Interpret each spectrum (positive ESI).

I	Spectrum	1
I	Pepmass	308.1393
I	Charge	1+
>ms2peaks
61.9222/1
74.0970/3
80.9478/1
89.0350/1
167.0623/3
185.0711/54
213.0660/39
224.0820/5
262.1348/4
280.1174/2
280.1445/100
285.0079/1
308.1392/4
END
Likely CC(C)CC(NC(=O)c1cc2c(cn1)[nH]c1ccccc12)C(=O)O or a close isomer (C18H19N3O3, [M+H-H2O]+). tR 275 s.
Assigned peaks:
185.0711: C11H9N2O+
213.0660: C12H9N2O2+
224.0820: C13H10N3O+
280.1445: C17H18N3O+
308.1392: precursor
Ranked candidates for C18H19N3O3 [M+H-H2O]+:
CC(C)CC(NC(=O)c1cc2c(cn1)[nH]c1ccccc12)C(=O)O 72%
CCC(C)C(NC(=O)c1cc2c(cn1)[nH]c1ccccc12)C(=O)O 5%
none of these 23%

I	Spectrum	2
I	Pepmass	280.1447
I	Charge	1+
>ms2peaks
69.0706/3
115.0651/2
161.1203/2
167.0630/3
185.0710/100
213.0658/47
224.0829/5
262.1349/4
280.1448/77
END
Likely formula C17H17N3O ([M+H]+, ion C17H18N3O+). tR 275 s.
Assigned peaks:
185.0710: C11H9N2O+
224.0829: C13H10N3O+
262.1349: C17H16N3+
280.1448: precursor

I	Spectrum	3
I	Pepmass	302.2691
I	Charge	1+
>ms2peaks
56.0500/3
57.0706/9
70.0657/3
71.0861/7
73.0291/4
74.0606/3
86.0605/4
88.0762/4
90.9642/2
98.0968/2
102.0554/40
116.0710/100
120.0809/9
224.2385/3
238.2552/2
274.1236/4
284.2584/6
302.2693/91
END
Likely CCCCCCCCCCCCCNC(C(=O)O)C(C)O or a close isomer (C17H35NO3, [M+H]+). tR 275 s.
Assigned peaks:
57.0706: C4H9+
71.0861: C5H11+
102.0554: C4H8NO2+
116.0710: C5H10NO2+
120.0809: C8H10N+
284.2584: C17H34NO2+
302.2693: precursor
Ranked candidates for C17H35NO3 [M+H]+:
CCCCCCCCCCCCCNC(C(=O)O)C(C)O 80%
3-hydroxy-2-(tetradecylamino)propanoic acid, CCCCCCCCCCCCCCNC(CO)C(=O)O 6%
none of these 14%

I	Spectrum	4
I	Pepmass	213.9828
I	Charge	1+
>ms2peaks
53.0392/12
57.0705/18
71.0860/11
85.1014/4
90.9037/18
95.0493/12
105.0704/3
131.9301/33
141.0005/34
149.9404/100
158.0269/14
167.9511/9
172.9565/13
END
Reads as inorganic or metal-containing ion. This scan alone may not settle the call. tR 278 s.

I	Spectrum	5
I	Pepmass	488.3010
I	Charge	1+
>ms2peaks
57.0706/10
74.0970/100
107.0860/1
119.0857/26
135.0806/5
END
Best ion formula, uncertain: C28H42NO6+. This scan alone may not settle the call. tR 278 s.
Assigned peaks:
57.0706: C4H9+
74.0970: C4H12N+
119.0857: C9H11+
135.0806: C9H11O+

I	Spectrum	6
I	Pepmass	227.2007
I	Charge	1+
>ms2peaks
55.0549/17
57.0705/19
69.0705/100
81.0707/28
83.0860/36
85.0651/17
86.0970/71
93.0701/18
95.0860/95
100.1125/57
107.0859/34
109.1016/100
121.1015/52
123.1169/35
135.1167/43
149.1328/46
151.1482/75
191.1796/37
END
Precursor loses 2 H2O to 191.1796. Low-mass fragments fit 151.1482 C11H19+, 123.1169 C9H15+, 109.1016 C8H13+, 95.0860 C7H11+, 85.0651 C5H9O+, 83.0860 C6H11+. Formula: undetermined. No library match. tR 279 s.

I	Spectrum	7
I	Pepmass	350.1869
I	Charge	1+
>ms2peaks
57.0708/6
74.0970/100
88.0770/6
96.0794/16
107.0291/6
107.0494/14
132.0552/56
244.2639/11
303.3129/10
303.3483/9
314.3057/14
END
Low-mass fragments fit 107.0494 C7H7O+, 74.0970 C4H12N+. Formula: undetermined. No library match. tR 281 s.

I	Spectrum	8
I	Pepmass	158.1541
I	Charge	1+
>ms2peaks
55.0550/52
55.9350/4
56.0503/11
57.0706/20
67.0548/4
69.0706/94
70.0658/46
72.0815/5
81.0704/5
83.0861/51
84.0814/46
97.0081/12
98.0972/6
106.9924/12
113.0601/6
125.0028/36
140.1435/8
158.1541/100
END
Likely formula C9H19NO ([M+H]+, ion C9H20NO+). tR 285 s.
Assigned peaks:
55.0550: C4H7+
56.0503: C3H6N+
57.0706: C4H9+
67.0548: C5H7+
69.0706: C5H9+
70.0658: C4H8N+
72.0815: C4H10N+
81.0704: C6H9+
83.0861: C6H11+
84.0814: C5H10N+
98.0972: C6H12N+
140.1435: C9H18N+
158.1541: precursor

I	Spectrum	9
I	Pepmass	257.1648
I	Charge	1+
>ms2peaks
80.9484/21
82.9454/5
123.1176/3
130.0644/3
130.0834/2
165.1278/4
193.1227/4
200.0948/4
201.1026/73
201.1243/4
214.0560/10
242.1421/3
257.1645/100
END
Precursor loses C4H8 to 201.1026. Ranked ion formulas (unconfirmed): C16H21N2O+ (43% of fragment height). If right, neutral C16H20N2O, [M+H]+. If C16H21N2O+: peaks explained: 201.1026 C12H13N2O+, 165.1278 C11H17O+, 123.1176 C9H15+. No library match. tR 286 s.

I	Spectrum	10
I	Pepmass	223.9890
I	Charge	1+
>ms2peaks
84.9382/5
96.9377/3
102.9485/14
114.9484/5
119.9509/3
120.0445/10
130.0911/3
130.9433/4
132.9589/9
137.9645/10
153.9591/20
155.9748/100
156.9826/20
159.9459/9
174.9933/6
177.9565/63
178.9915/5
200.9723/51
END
Reads as inorganic or metal-containing ion. tR 288 s.

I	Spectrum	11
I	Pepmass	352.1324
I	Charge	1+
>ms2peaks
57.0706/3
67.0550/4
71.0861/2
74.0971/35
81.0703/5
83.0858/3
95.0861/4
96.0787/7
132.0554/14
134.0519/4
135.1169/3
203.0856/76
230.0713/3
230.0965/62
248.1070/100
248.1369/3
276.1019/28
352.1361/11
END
Low-mass fragments fit 81.0703 C6H9+. Ranked ion formulas (unconfirmed): C16H22N3O4S+ (64% of fragment height); C24H18NO2+ (61% of fragment height). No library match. tR 289 s.

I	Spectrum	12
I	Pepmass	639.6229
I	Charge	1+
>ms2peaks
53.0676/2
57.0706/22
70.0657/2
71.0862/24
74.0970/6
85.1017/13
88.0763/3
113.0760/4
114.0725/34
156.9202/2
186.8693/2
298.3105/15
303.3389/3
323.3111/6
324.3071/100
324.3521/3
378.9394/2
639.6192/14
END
Low-mass fragments fit 85.1017 C6H13+, 74.0970 C4H12N+. Formula: undetermined. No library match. tR 290 s.

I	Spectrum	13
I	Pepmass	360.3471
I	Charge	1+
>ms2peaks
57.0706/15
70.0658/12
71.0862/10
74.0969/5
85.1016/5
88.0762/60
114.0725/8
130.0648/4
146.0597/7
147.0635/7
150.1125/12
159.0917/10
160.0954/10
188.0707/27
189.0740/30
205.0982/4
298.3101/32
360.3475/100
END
Best ion formula, uncertain: C21H46NO3+. tR 292 s.
Assigned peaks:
57.0706: C4H9+
70.0658: C4H8N+
71.0862: C5H11+
74.0969: C4H12N+
85.1016: C6H13+
88.0762: C4H10NO+
150.1125: C6H16NO3+
298.3101: C19H40NO+
360.3475: precursor

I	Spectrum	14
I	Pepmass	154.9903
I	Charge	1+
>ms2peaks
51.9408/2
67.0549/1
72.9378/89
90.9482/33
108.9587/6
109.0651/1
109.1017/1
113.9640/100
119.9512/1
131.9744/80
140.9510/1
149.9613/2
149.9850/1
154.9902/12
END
Reads as inorganic or metal-containing ion. tR 292 s.

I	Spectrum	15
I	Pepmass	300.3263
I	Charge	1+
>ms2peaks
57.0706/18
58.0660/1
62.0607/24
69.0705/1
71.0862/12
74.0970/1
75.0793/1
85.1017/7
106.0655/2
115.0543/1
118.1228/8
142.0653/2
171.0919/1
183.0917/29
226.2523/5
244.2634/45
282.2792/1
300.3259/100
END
Likely formula C19H41NO ([M+H]+, ion C19H42NO+). Likely class: Organonitrogen compounds. tR 293 s.
Assigned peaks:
57.0706: C4H9+
62.0607: C2H8NO+
71.0862: C5H11+
85.1017: C6H13+
118.1228: C6H16NO+
244.2634: C15H34NO+
300.3259: precursor

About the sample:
Source: Bacillus subtilis
Study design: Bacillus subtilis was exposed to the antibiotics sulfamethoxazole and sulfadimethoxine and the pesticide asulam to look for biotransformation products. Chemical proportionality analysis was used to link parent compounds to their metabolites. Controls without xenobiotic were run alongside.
Sample metadata: treatment: sulfamethoxazole
Data set: ChemProp2-Xenobiotic Metabolism
Repository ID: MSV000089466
